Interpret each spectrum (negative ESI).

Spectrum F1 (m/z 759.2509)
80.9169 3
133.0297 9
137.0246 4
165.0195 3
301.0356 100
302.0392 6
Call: Formula candidates: C37H43O17-, score 0.89. Top candidate: [M-H]- of C37H44O17. Under C37H43O17-: fragments: 301.0356 C15H9O7-, 137.0246 C7H5O3-, 133.0297 C8H5O2-. Energy setting: 27.5.

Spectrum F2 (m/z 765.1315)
85.0294 4
99.0088 10 C4H3O3-
111.0089 7 C5H3O3-
113.0246 5 C5H5O3-
119.0503 4
123.0089 9
139.0039 8
141.0195 100 C6H5O4-
269.0454 5 C15H9O5-
287.0562 43 C15H11O6-
301.0356 14 C15H9O7-
463.0887 55 C21H19O12-
464.0907 5
Call: Ion formula probably C36H29O19-. Energy setting: 27.5.

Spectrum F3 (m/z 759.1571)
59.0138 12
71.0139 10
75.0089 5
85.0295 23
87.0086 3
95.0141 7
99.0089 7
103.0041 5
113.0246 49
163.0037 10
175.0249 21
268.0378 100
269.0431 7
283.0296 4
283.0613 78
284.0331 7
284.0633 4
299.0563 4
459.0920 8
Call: Low-mass fragments fit 113.0246 C5H5O3-, 99.0089 C4H3O3-, 95.0141 C5H3O2-, 85.0295 C4H5O2-, 71.0139 C3H3O2-, 59.0138 C2H3O2-. Commonly read as 113.0246 (hexuronic acid or hexose fragment), though other structures fit. Energy setting: 27.5.

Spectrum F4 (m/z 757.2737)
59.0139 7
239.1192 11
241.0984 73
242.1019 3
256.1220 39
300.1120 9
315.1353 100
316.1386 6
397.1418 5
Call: Low-mass fragments fit 59.0139 C2H3O2-. Formula candidates: C26H49N2O23-, score 0.11. Energy setting: 27.5.

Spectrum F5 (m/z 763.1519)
68.9981 8 C3HO2-
92.9982 5
99.0088 49 C4H3O3-
123.0089 56
194.9935 95
267.0302 6
299.0560 100 C16H11O6-
300.0592 7
301.0356 15 C15H9O7-
463.0890 12 C21H19O12-
Call: Ion formula probably C37H31O18-. Energy setting: 27.5.

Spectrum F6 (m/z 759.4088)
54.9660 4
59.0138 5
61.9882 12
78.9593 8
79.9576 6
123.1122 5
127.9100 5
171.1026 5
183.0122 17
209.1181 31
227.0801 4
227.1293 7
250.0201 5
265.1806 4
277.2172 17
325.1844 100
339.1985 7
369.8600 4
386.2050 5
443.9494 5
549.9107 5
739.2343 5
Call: Low-mass fragments fit 171.1026 C9H15O3-, 59.0138 C2H3O2-. Energy setting: 27.5.

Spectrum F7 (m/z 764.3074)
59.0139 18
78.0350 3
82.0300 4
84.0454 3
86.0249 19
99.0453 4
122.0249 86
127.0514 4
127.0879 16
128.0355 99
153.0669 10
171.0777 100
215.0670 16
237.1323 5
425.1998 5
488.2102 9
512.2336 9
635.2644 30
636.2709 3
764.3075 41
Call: Losses from the precursor: C5H7NO3 to 635.2644. Low-mass fragments fit 171.0777 C7H11N2O3-, 153.0669 C7H9N2O2-, 128.0355 C5H6NO3-, 127.0879 C6H11N2O-, 86.0249 C3H4NO2-, 59.0139 C2H3O2-. Energy setting: 27.5.

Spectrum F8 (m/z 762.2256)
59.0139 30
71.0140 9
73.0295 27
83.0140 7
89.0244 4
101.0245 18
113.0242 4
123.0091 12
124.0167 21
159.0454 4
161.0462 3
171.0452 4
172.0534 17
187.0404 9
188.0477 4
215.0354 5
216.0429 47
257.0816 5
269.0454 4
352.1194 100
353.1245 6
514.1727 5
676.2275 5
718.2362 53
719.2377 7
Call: Losses from the precursor: CO2 to 718.2362. Low-mass fragments fit 101.0245 C4H5O3-, 83.0140 C4H3O2-, 73.0295 C3H5O2-, 71.0140 C3H3O2-, 59.0139 C2H3O2-. Energy setting: 27.5.

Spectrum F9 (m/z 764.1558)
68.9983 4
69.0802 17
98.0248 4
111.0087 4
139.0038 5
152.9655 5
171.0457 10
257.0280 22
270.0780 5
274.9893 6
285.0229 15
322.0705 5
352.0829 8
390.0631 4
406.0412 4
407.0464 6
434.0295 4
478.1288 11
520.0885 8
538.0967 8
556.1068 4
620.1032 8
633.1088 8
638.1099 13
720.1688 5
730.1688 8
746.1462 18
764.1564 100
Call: Losses from the precursor: H2O to 746.1462, H2S to 730.1688, CO2 to 720.1688. Low-mass fragments fit 111.0087 C5H3O3-, 98.0248 C4H4NO2-. Energy setting: 27.5.

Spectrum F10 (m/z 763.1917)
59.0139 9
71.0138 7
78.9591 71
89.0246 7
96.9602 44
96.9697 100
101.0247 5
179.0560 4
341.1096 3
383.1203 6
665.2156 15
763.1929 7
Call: Losses from the precursor: H3PO4 to 665.2156. Low-mass fragments fit 101.0247 C4H5O3-, 89.0246 C3H5O3-, 71.0138 C3H3O2-, 59.0139 C2H3O2-. Energy setting: 27.5.

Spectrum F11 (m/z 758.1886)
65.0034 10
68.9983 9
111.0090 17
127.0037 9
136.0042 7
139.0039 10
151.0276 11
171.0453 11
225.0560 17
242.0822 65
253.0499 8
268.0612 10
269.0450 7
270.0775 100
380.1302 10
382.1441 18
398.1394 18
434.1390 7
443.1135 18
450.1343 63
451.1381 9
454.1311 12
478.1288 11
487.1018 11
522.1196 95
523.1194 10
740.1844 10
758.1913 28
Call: Low-mass fragments fit 127.0037 C5H3O4-, 111.0090 C5H3O3-. Formula candidates: C42H32NO13-, score 0.27. Energy setting: 27.5.

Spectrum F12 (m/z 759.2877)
59.0138 11 C2H3O2-
71.0138 3
73.0295 3
113.0246 4
117.0348 26 C8H5O-
119.0505 12 C8H7O-
132.0216 4
133.0298 39 C8H5O2-
135.0455 34 C8H7O2-
145.0298 95 C9H5O2-
161.0247 100 C9H5O3-
163.0403 7 C9H7O3-
177.0560 6 C10H9O3-
179.0352 21 C9H7O4-
221.0458 8 C11H9O5-
285.0403 4
323.0775 42 C15H15O8-
435.2016 10 C23H31O8-
759.2879 80 C38H47O16- precursor
Call: Ion C38H47O16-, likely [M-H]- of C38H48O16; structure open. Energy setting: 27.5.

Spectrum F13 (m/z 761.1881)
65.0033 5 C4HO-
111.0088 5 C5H3O3-
124.0169 9
136.9881 6
139.0042 8
152.0116 8
164.9830 4
166.9988 4
225.0553 4
243.0663 32 C14H11O4-
253.0509 5 C15H9O4-
269.0454 18 C15H9O5-
271.0613 100 C15H11O5-
272.0644 6
761.1862 7 C42H33O14- precursor
Call: Ion formula probably C42H33O14-. Energy setting: 27.5.

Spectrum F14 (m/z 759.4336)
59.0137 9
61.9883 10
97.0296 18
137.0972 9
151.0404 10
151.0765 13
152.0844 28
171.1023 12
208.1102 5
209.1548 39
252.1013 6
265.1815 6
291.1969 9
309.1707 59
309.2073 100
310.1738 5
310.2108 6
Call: Low-mass fragments fit 137.0972 C9H13O-, 97.0296 C5H5O2-, 59.0137 C2H3O2-. Energy setting: 27.5.

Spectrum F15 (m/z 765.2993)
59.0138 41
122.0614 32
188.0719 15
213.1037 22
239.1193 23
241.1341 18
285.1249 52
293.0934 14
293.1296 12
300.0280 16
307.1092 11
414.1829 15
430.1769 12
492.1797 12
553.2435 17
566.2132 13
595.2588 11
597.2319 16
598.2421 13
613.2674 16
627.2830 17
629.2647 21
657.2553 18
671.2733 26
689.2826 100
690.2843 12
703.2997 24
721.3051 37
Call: Low-mass fragments fit 122.0614 C7H8NO-, 59.0138 C2H3O2-. Energy setting: 27.5.

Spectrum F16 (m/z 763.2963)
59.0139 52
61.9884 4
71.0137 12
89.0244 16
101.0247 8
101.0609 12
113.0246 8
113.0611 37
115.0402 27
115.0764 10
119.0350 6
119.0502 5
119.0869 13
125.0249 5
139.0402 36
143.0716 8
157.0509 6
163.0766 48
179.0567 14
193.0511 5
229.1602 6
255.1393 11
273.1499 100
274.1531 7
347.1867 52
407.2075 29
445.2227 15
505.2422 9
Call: Low-mass fragments fit 157.0509 C7H9O4-, 143.0716 C7H11O3-, 139.0402 C7H7O3-, 125.0249 C6H5O3-, 119.0869 C9H11-, 119.0350 C4H7O4-, 115.0764 C6H11O2-, 115.0402 C5H7O3-, 113.0611 C6H9O2-, 113.0246 C5H5O3-, 101.0609 C5H9O2-, 101.0247 C4H5O3-, 89.0244 C3H5O3-, 71.0137 C3H3O2-, 59.0139 C2H3O2-. Commonly read as 89.0244 (lactate), though other structures fit. Energy setting: 27.5.

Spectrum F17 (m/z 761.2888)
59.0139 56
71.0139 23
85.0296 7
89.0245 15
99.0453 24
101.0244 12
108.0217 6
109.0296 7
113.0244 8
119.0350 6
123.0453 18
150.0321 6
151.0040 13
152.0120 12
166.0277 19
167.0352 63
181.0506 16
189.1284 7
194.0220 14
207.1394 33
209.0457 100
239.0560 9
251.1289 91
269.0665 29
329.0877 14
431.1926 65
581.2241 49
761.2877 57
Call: Low-mass fragments fit 123.0453 C7H7O2-, 119.0350 C4H7O4-, 113.0244 C5H5O3-, 109.0296 C6H5O2-, 101.0244 C4H5O3-, 99.0453 C5H7O2-, 89.0245 C3H5O3-, 85.0296 C4H5O2-, 71.0139 C3H3O2-, 59.0139 C2H3O2-. Energy setting: 27.5.

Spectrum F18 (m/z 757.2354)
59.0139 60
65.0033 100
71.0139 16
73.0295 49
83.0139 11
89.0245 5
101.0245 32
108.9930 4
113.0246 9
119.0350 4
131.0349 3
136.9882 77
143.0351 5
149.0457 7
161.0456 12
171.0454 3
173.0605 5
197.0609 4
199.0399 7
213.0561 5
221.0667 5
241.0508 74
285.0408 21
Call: Formula candidates: C37H41O17-, score 0.88. Top candidate: [M-H]- of C37H42O17. Under C37H41O17-: main product ions: 285.0408 C15H9O6-, 241.0508 C14H9O4-, 221.0667 C8H13O7-, 213.0561 C13H9O3-, 199.0399 C12H7O3-, 173.0605 C11H9O2-, 161.0456 C6H9O5-, 149.0457 C5H9O5-, 143.0351 C6H7O4-, 119.0350 C4H7O4-, 113.0246 C5H5O3-, 101.0245 C4H5O3-, 89.0245 C3H5O3-, 83.0139 C4H3O2-, 73.0295 C3H5O2-, 71.0139 C3H3O2-, 65.0033 C4HO-, 59.0139 C2H3O2-. Energy setting: 27.5.

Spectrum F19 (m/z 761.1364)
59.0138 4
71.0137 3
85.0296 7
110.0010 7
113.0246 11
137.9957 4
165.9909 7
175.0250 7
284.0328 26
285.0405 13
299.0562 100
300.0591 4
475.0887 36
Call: Low-mass fragments fit 113.0246 C5H5O3-, 85.0296 C4H5O2-. Energy setting: 27.5.

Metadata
Organism listed for the study: Scutellaria barbata
Mass spectrometer: Q Exactive
Title: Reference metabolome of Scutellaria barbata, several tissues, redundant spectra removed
